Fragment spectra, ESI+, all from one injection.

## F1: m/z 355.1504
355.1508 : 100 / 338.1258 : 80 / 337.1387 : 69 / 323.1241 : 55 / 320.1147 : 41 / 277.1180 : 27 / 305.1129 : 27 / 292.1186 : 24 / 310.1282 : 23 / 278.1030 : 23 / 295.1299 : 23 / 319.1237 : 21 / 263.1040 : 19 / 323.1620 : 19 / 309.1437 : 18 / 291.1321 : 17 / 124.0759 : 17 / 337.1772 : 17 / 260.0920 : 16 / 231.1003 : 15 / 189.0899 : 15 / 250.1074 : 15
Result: Mass differences fit CH4O to 323.1241, CH3NO to 310.1282, C2H4O2 to 295.1299. Best ion formula, uncertain: C16H23N2O7+. Retention 3.1 min.

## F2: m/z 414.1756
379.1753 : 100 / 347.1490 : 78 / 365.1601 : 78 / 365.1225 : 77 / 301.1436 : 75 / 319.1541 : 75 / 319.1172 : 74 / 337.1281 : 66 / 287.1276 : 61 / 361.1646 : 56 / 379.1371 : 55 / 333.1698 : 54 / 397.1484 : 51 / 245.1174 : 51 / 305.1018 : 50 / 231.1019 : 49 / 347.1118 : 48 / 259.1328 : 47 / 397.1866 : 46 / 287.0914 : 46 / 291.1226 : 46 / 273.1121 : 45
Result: Mass differences fit NH3 to 397.1484. Likely formula C19H24O9 ([M+NH4]+, ion C19H28NO9+). Retention 6.6 min.

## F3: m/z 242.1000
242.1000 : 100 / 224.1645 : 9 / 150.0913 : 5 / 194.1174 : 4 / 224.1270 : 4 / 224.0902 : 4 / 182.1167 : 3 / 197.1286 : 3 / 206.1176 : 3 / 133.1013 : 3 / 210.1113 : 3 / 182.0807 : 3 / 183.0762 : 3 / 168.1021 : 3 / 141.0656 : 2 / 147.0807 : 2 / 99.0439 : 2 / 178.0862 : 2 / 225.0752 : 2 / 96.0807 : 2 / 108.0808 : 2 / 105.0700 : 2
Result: Mass differences fit H2O to 224.0902. Best ion formula, uncertain: C9H17NNaO5+. Another ion of the same compound would help confirm this. Retention 1.5 min.

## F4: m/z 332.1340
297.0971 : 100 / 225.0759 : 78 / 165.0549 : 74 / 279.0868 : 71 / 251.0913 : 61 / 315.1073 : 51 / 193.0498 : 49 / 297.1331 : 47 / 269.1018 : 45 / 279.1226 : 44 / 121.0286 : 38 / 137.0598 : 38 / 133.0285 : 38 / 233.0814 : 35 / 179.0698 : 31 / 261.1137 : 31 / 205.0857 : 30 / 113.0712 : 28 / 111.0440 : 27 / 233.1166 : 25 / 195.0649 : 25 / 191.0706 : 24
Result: Mass differences fit NH3 to 315.1073, H2O + NH3 to 297.0971. Ion formula C14H22NO8+; adduct and structure open. A better scan would help confirm this. Retention 2.5 min.

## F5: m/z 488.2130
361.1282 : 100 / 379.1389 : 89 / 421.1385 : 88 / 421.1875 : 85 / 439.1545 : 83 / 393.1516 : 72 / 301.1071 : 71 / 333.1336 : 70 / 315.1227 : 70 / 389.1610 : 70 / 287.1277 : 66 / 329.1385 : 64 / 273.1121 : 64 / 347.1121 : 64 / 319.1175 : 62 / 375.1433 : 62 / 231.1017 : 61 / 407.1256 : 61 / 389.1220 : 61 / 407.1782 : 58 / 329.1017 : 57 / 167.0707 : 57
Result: Best ion formula, uncertain: C22H34NO11+. Retention 7.5 min.

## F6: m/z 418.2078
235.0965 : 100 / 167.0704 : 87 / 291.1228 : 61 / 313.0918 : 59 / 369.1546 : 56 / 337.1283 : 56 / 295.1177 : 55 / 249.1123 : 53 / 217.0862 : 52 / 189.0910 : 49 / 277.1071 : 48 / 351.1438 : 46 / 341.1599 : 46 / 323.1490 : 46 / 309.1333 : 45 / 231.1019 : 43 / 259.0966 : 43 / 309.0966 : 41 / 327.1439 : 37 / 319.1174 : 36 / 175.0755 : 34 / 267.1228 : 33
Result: Likely metal adduct ion. Retention 7.6 min.

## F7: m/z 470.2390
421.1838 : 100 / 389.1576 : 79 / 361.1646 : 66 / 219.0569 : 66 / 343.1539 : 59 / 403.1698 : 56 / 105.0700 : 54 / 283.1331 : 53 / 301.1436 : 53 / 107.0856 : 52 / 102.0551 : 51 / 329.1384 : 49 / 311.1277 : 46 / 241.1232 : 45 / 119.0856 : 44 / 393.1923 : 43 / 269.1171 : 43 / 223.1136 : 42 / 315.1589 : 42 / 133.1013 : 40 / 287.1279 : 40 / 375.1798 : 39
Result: Ion formula C23H36NO9+; adduct and structure open. Retention 9.4 min.

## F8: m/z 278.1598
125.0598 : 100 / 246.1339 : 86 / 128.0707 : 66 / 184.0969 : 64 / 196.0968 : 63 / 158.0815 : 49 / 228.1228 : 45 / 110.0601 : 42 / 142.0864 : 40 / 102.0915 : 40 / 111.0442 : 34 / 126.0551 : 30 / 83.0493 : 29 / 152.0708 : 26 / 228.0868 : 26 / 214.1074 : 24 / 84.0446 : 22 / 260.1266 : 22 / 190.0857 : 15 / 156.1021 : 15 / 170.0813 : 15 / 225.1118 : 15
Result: Mass differences fit CH4O to 246.1339. Likely formula C12H23NO6 ([M+H]+, ion C12H24NO6+). Retention 2.3 min.

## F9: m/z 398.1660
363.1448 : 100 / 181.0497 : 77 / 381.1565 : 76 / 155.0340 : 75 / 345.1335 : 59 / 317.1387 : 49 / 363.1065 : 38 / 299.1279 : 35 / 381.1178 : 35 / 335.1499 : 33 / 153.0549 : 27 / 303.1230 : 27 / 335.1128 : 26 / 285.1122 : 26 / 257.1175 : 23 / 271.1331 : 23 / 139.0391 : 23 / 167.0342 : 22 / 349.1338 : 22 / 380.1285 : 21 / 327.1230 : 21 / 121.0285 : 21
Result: Best ion formula, uncertain: C15H28NO11+. Some main peaks are unassigned, so the spectrum may be mixed. Retention 4.3 min.

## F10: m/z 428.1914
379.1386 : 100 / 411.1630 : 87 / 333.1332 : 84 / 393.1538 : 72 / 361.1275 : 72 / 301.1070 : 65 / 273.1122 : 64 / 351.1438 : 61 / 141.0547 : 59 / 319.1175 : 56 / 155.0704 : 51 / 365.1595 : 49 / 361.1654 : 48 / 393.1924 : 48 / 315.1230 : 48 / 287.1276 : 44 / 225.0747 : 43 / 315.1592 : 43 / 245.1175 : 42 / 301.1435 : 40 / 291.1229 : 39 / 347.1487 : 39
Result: Mass differences fit H2O + NH3 to 393.1538. Likely formula C20H26O9 ([M+NH4]+, ion C20H30NO9+). A better scan would help confirm this. Retention 6.7 min.

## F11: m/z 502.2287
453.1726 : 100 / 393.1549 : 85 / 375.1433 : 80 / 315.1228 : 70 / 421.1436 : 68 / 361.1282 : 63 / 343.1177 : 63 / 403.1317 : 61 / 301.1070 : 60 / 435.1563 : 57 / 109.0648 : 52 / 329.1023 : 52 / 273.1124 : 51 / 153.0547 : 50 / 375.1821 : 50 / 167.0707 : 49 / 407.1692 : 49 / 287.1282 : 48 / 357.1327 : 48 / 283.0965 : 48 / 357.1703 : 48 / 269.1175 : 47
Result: Probably not a sample metabolite as such: calcium adduct ion, CaC18H39N4O8Na+. Retention 8.3 min.

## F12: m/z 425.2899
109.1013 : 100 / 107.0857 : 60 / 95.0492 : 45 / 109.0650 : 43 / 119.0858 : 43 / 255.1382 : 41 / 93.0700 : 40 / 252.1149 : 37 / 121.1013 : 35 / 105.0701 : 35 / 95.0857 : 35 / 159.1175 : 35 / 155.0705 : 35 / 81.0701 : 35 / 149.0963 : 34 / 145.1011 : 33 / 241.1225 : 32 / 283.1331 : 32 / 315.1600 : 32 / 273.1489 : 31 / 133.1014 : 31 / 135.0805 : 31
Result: Likely formula C24H40O6 ([M+H]+, ion C24H41O6+). Retention 9.5 min.

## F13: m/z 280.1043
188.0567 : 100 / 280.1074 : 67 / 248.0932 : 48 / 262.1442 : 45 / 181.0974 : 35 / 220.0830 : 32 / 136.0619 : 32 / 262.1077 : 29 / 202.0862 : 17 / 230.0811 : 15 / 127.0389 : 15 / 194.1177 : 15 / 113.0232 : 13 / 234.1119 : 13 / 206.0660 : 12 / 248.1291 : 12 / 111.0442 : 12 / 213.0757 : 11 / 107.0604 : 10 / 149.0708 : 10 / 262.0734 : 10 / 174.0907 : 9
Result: Mass differences fit C2H4O2 to 220.0830. Likely formula C11H13N5O4 ([M+H]+, ion C11H14N5O4+). Class: Carboxylic acids and derivatives. A better scan would help confirm this. Retention 3.2 min.
Ranked candidates for C11H13N5O4 [M+H]+: COC(=O)CC(Nc1ncnc2nc[nH]c12)C(=O)OC (in silico): 0.15; other: 0.85

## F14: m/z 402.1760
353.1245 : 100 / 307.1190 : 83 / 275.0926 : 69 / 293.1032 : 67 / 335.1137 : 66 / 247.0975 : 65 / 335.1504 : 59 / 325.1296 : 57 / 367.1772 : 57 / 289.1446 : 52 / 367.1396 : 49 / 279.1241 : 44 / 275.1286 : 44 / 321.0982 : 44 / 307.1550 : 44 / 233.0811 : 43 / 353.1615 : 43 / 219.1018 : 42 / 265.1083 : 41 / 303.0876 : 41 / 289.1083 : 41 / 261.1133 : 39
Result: Mass differences fit H2O + NH3 to 367.1396. Likely formula C18H24O9 ([M+NH4]+, ion C18H28NO9+). Retention 6.5 min.

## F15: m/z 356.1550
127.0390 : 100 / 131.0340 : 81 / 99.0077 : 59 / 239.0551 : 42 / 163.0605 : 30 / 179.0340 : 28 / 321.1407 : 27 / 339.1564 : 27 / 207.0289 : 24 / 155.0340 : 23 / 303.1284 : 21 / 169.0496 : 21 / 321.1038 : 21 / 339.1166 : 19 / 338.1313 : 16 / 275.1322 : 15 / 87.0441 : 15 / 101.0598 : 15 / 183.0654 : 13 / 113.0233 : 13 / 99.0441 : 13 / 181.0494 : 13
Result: Likely formula C13H22O10 ([M+NH4]+, ion C13H26NO10+). Retention 3.4 min.

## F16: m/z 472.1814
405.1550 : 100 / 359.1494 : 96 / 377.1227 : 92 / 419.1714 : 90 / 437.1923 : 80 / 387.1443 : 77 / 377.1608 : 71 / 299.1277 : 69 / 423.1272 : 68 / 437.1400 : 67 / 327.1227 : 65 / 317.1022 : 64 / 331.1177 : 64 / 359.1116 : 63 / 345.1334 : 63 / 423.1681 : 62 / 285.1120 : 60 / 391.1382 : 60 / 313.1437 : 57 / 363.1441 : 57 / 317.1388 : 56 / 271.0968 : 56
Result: Likely formula C21H26O11 ([M+NH4]+, ion C21H30NO11+). Retention 5.8 min.

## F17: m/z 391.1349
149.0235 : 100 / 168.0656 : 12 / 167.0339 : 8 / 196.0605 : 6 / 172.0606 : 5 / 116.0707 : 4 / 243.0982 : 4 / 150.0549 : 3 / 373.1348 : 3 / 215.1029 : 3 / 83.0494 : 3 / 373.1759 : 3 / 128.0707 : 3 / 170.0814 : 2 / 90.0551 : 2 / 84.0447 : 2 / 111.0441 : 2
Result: Small ions: 168.0656 C8H10NO3+. Formula candidates: C15H23N2O10+ (92% of fragment height). Top candidate: [M+H]+ of C15H22N2O10. Retention 3.1 min.

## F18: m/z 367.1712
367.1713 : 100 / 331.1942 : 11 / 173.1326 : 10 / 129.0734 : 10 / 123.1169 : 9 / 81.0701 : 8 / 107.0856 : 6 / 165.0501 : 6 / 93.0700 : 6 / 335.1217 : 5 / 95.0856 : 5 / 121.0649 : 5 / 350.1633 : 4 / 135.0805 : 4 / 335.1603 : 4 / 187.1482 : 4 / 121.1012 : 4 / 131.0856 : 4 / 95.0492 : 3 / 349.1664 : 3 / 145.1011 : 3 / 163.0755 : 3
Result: Mass differences fit HCl to 331.1942. Small ions: 173.1326 C13H17+, 123.1169 C9H15+, 81.0701 C6H9+. Retention 5.2 min.

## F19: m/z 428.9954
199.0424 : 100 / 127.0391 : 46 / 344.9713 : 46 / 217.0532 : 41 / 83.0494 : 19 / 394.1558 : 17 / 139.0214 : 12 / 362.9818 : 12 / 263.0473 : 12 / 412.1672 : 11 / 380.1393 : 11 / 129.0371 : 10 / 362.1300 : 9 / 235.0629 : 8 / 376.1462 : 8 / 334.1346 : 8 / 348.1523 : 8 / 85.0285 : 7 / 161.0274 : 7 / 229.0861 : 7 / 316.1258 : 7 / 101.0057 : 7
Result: Small ions: 127.0391 C6H7O3+, 85.0285 C4H5O2+, 83.0494 C5H7O+. Retention 5.3 min.

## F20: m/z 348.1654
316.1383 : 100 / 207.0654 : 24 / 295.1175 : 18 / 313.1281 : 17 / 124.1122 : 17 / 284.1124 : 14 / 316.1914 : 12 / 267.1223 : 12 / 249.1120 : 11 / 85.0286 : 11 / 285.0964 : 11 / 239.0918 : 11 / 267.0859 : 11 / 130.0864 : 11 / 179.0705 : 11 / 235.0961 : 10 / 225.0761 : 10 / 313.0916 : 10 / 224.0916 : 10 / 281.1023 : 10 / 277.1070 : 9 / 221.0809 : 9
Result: Mass differences fit CH4O to 316.1383, H2O + NH3 to 313.1281. Best ion formula, uncertain: C15H26NO8+. Retention 3.5 min.

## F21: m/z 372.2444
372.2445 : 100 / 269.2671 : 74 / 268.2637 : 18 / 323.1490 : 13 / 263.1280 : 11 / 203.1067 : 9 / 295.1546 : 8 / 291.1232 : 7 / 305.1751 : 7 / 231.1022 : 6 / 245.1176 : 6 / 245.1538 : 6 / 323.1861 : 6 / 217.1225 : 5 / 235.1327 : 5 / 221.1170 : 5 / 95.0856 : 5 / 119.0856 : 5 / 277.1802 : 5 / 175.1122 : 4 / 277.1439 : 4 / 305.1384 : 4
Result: Small ions: 119.0856 C9H11+, 95.0856 C7H11+. Retention 9.4 min.

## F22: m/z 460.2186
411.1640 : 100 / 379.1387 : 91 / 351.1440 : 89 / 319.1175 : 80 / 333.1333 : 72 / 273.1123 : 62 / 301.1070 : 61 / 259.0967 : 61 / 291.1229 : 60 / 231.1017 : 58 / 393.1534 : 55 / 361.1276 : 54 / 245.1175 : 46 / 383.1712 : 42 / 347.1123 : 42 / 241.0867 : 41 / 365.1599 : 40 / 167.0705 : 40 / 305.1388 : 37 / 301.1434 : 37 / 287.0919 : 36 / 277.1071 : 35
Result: Likely formula C21H30O10 ([M+NH4]+, ion C21H34NO10+). Retention 8.5 min.

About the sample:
Source given for the study: Ocean Environmental Samples
Instrument: Q Exactive
This injection: method: Q Exactive
Title: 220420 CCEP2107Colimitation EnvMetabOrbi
